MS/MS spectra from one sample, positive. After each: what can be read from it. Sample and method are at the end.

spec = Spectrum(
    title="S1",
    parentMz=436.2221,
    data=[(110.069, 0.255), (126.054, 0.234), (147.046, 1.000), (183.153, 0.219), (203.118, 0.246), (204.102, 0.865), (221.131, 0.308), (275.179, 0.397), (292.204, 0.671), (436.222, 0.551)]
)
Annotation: Tentative composition C25H30N3O4+. Retention 2.8 min.

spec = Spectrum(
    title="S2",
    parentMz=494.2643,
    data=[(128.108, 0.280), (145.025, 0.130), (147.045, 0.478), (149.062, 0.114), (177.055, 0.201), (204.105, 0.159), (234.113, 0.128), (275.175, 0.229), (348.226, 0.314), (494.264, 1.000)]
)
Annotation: Tentative composition C28H36N3O5+. Retention 2.9 min.
Peaks:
m/z 494.264 precursor
m/z 348.226 C19H30N3O3+
m/z 275.175 C16H23N2O2+
m/z 234.113 C13H16NO3+
m/z 177.055 C10H9O3+
m/z 147.045 C9H7O2+
m/z 145.025 C4H5N2O4+
m/z 128.108 C7H14NO+

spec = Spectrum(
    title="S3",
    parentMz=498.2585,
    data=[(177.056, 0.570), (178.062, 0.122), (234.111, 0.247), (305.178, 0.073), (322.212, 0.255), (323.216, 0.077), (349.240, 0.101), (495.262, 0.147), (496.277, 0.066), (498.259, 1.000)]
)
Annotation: [M+H]+ of C27H35N3O6; probably Di-feruloyl-spermidine, COc1cc(C=CC(=O)NCCCCNCCCNC(=O)C=Cc2ccc(O)c(OC)c2)ccc1O or a near isomer. Retention 2.9 min.
Peaks:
m/z 498.259 precursor
m/z 349.240 C21H33O4+
m/z 322.212 C17H28N3O3+
m/z 234.111 C13H16NO3+
Possible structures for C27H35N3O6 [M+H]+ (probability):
Di-feruloyl-spermidine, COc1cc(C=CC(=O)NCCCCNCCCNC(=O)C=Cc2ccc(O)c(OC)c2)ccc1O 0.47
COc1cc(C=CC(=O)NCCCN(CCCCN)C(=O)C=Cc2ccc(O)c(OC)c2)ccc1O 0.06
COc1cc(C=CC(=O)NCCCCN(CCCN)C(=O)C=Cc2ccc(O)c(OC)c2)ccc1O 0.05
not listed 0.42

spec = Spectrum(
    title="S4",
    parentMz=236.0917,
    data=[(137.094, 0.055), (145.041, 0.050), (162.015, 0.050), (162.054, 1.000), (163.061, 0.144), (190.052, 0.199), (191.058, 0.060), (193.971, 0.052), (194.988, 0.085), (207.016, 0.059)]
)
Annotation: The ion is C12H14NO4+. A better scan would help confirm this. Retention 2.9 min.

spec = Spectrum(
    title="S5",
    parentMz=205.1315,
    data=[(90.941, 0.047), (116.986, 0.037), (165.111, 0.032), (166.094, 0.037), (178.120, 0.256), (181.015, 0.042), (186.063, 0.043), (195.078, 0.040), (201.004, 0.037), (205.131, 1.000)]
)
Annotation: The ion is C10H18N2NaO+. A better scan would help confirm this. Retention 3.0 min.

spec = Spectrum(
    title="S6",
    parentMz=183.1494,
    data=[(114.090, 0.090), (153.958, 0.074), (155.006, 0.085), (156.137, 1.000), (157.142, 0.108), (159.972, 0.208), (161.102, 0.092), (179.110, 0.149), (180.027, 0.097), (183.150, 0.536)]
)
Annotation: C10H19N2O+; most likely C10H18N2O as [M+H]+. No structure assigned. A better scan would help confirm this. Retention 3.0 min.
Peaks:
m/z 183.150 precursor
m/z 156.137 C9H18NO+ (HCN lost)
m/z 114.090 C6H12NO+ (C4H7N lost)

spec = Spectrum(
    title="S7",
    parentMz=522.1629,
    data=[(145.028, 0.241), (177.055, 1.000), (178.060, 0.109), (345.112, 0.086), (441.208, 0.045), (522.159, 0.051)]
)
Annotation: Tentative composition C24H29N2O9S+. The selected precursor is its M+1 isotope peak. Retention 3.1 min.

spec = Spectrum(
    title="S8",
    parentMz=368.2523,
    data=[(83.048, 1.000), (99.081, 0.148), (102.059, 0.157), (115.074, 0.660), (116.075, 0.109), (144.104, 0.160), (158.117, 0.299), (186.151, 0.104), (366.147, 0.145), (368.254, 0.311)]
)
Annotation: Tentative composition C19H34N3O4+. A better scan would help confirm this. Retention 3.1 min.
Peaks:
m/z 368.254 precursor
m/z 186.151 C10H20NO2+
m/z 158.117 C8H16NO2+
m/z 99.081 C6H11O+

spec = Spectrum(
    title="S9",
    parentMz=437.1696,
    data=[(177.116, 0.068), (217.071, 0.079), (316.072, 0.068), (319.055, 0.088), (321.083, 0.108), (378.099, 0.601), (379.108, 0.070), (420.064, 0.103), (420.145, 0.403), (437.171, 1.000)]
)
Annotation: Tentative composition C24H25N2O6+. A better scan would help confirm this. Retention 3.2 min.
Peaks:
m/z 437.171 precursor
m/z 420.145 C24H22NO6+ (NH3 lost)
m/z 378.099 C21H16NO6+ (C3H9N lost)
m/z 217.071 C9H13O6+

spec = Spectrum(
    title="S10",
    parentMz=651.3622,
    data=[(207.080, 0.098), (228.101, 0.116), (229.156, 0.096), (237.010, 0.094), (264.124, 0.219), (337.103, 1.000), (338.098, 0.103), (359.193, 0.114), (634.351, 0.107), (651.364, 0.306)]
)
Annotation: C32H51N4O10+; most likely C32H50N4O10 as [M+H]+. No structure assigned. A better scan would help confirm this. Retention 3.2 min.
Peaks:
m/z 651.364 precursor
m/z 264.124 C14H18NO4+
m/z 237.010 C4H5N4O8+
m/z 229.156 C11H21N2O3+
m/z 228.101 C14H14NO2+
m/z 207.080 C15H11O+
Possible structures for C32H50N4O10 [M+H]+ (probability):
CC(C)CC(NC(=O)C(Cc1ccccc1)NCC(=O)C(O)C(O)C(O)CO)C(=O)NC(CC(C)C)C(=O)N1CCCC1C(=O)O (in silico) 0.13
not listed 0.87

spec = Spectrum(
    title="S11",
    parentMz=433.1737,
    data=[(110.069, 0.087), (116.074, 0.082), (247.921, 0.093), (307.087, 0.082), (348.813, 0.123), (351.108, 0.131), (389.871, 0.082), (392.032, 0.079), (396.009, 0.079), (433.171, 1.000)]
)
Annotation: The ion is C23H26N2NaO5+. Another ion of the same compound would help confirm this. Retention 3.3 min.

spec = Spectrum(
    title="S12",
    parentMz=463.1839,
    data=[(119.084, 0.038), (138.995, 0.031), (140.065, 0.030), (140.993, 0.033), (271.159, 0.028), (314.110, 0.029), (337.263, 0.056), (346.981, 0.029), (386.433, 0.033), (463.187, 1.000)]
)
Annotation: Tentative composition C24H28N2NaO6+. A better scan would help confirm this. Retention 3.4 min.

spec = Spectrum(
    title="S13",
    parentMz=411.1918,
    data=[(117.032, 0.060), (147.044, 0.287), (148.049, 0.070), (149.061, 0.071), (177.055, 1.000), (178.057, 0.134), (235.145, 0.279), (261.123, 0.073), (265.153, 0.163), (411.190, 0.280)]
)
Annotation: Tentatively COc1cc(C=CC(=O)NCCCCNC(=O)C=Cc2ccc(O)cc2)ccc1O (C23H26N2O5, [M+H]+). Retention 3.4 min.
Peaks:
m/z 411.190 precursor
m/z 265.153 C14H21N2O3+
m/z 261.123 C14H17N2O3+
m/z 235.145 C13H19N2O2+
m/z 177.055 C10H9O3+
m/z 149.061 C9H9O2+
m/z 147.044 C9H7O2+
Possible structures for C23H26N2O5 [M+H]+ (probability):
COc1cc(C=CC(=O)NCCCCNC(=O)C=Cc2ccc(O)cc2)ccc1O 0.68
Coumaroyl feruloylputrescine, COc1cc(C=CC(=O)N(CCCCN)C(=O)C=Cc2ccc(O)cc2)ccc1O 0.04
not listed 0.28

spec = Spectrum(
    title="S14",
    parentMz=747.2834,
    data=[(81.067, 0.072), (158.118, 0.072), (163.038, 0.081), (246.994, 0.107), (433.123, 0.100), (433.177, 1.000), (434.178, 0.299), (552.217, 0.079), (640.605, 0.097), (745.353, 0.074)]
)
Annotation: Tentative composition C35H48NaO16+. Retention 3.5 min.

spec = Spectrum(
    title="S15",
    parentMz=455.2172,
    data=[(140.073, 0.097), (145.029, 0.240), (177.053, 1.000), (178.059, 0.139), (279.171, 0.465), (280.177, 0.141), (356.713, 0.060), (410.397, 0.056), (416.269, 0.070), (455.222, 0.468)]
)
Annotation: The ion is C25H31N2O6+. A better scan would help confirm this. Retention 3.6 min.

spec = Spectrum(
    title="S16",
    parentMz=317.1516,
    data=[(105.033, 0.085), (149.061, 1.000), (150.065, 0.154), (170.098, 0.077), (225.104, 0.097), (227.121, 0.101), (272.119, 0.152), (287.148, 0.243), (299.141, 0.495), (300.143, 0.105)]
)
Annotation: C17H21N2O4+; most likely C17H20N2O4 as [M+H]+. No structure assigned. A better scan would help confirm this. Retention 3.7 min.
Peaks:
m/z 299.141 C17H19N2O3+ (H2O lost)
m/z 225.104 C14H13N2O+ (C3H8O3 lost)
m/z 149.061 C9H9O2+
m/z 105.033 C7H5O+

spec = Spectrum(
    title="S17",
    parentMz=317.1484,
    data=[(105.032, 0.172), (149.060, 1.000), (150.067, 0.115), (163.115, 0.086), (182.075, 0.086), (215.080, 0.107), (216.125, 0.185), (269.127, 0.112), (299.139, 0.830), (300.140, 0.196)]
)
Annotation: C17H21N2O4+; most likely C17H20N2O4 as [M+H]+. No structure assigned. A better scan would help confirm this. Retention 3.7 min.
Peaks:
m/z 299.139 C17H19N2O3+ (H2O lost)
m/z 269.127 C16H17N2O2+ (CH4O2 lost)
m/z 215.080 C12H11N2O2+
m/z 149.060 C9H9O2+

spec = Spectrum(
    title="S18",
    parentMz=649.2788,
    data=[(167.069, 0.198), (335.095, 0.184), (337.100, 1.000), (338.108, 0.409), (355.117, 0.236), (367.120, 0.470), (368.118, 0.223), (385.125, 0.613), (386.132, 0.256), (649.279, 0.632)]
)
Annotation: C35H41N2O10+; most likely C35H40N2O10 as [M+H]+. No structure assigned. A better scan would help confirm this. Retention 3.8 min.
Peaks:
m/z 649.279 precursor
m/z 385.125 C16H21N2O9+
m/z 367.120 C21H19O6+
m/z 338.108 C12H20NO10+

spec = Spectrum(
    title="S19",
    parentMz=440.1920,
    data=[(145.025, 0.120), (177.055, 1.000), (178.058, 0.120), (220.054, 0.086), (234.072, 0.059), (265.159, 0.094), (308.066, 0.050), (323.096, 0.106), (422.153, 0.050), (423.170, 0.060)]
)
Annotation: Tentative composition C21H30NO9+. A better scan would help confirm this. Retention 3.8 min.
Peaks:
m/z 265.159 C19H21O+
m/z 177.055 C10H9O3+

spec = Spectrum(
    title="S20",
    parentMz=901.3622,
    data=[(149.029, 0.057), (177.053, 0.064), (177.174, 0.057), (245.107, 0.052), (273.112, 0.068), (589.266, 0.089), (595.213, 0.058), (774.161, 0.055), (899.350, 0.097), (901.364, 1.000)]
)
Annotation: Tentative composition C48H54N4NaO12+. Another ion of the same compound would help confirm this. Retention 3.8 min.

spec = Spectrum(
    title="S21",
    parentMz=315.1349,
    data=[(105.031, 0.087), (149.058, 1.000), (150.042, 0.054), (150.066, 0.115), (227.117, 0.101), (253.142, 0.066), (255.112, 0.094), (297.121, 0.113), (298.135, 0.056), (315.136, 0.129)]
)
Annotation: Tentative composition C17H19N2O4+. A better scan would help confirm this. Retention 3.8 min.

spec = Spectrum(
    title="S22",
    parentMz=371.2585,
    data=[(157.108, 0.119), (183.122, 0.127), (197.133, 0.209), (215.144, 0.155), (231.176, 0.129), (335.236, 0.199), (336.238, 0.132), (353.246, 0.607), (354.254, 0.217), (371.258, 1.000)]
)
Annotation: The ion is C24H35O3+. Retention 3.9 min.

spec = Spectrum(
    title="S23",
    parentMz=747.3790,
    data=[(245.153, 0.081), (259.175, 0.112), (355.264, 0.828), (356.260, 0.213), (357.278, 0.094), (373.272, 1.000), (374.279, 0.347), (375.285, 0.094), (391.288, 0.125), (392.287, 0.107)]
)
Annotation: C36H59O16+; most likely C36H58O16 as [M+H]+. No structure assigned. Likely class: Steroids and steroid derivatives. Retention 3.9 min.
Peaks:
m/z 373.272 C24H37O3+
m/z 357.278 C24H37O2+
m/z 355.264 C24H35O2+
m/z 245.153 C16H21O2+

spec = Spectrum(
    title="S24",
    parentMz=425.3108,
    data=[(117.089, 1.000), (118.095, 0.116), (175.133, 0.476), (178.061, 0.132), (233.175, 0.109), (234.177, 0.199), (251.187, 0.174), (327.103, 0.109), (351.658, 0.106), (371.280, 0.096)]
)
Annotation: Tentative composition C21H45O8+. Much of the strong signal is not assigned to this ion. Retention 3.9 min.

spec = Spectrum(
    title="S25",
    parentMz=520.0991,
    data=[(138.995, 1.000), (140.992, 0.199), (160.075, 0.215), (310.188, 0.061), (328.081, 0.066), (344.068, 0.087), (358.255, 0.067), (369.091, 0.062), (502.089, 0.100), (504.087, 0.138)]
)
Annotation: Mass differences fit H2O to 502.089. Formula candidates: C19H20F2N3O12+ 0.20. Retention 4.0 min.

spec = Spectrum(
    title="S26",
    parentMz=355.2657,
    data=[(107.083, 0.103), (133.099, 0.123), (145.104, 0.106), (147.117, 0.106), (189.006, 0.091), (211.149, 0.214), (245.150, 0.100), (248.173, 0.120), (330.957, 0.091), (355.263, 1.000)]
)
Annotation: The ion is C24H35O2+. A better scan would help confirm this. Retention 4.0 min.

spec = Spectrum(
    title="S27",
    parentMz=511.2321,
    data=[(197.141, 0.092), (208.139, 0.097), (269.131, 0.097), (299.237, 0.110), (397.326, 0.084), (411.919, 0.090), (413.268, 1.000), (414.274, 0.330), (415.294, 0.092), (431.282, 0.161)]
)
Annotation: C24H40NaO8S+; most likely C24H40O8S as [M+Na]+. No structure assigned. Retention 4.0 min.
Peaks:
m/z 413.268 C24H38NaO4+ (H2O4S lost)

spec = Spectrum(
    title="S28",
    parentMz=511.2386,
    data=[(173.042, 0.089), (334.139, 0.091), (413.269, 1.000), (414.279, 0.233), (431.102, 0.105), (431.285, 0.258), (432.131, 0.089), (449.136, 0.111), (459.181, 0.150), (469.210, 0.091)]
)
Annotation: C24H40NaO8S+; most likely C24H40O8S as [M+Na]+. No structure assigned. A better scan would help confirm this. Retention 4.0 min.
Peaks:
m/z 413.269 C24H38NaO4+ (H2O4S lost)

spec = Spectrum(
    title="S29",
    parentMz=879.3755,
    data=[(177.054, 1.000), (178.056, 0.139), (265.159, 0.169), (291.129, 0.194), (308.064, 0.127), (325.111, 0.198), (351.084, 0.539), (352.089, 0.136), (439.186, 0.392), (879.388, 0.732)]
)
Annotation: C48H55N4O12+; most likely C48H54N4O12 as [M+H]+. No structure assigned. A better scan would help confirm this. Retention 4.1 min.
Peaks:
m/z 879.388 precursor
m/z 308.064 C10H14NO10+
m/z 291.129 C10H19N4O6+
m/z 265.159 C19H21O+
m/z 177.054 C10H9O3+

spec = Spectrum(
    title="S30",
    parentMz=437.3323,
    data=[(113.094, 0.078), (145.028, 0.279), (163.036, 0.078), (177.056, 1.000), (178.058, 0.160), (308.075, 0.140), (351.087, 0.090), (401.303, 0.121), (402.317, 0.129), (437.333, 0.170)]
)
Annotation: Not annotated. Retention 4.2 min.

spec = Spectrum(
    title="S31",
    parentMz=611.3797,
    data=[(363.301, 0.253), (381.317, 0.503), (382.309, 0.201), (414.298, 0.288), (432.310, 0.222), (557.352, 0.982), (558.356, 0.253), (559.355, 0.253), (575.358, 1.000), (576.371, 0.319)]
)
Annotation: Tentative composition C33H55O10+. Retention 4.3 min.
Peaks:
m/z 575.358 C33H51O8+ (2 H2O lost)
m/z 557.352 C33H49O7+ (3 H2O lost)
m/z 381.317 C27H41O+

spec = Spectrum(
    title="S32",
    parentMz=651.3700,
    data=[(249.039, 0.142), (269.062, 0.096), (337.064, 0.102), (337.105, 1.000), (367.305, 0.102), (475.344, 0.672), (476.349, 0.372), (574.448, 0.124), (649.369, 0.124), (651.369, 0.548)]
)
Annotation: Tentative composition C33H56NaO11+. A better scan would help confirm this. Retention 4.3 min.
Peaks:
m/z 651.369 precursor
m/z 475.344 C29H47O5+

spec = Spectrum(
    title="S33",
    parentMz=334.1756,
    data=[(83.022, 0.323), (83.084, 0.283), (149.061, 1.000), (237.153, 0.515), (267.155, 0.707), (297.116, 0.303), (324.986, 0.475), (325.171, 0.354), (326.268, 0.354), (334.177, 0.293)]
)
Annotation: No annotation. Retention 4.3 min.

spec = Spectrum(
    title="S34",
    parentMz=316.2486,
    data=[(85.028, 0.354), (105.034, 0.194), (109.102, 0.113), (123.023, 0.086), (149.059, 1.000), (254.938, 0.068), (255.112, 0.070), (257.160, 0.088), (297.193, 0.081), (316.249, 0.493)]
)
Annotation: Tentative composition C17H34NO4+. Retention 4.3 min.
Peaks:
m/z 316.249 precursor
m/z 149.059 C9H9O2+
m/z 109.102 C8H13+
m/z 105.034 C7H5O+
m/z 85.028 C4H5O2+

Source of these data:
Organism or sample type: Homo sapiens
Acquired on: impact
Clinical group: healthy
Method: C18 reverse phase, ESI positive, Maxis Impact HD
Material: feces
Extract: ethanol-water (9:1)
Time: day 12
Data set: Malawi Legume Study
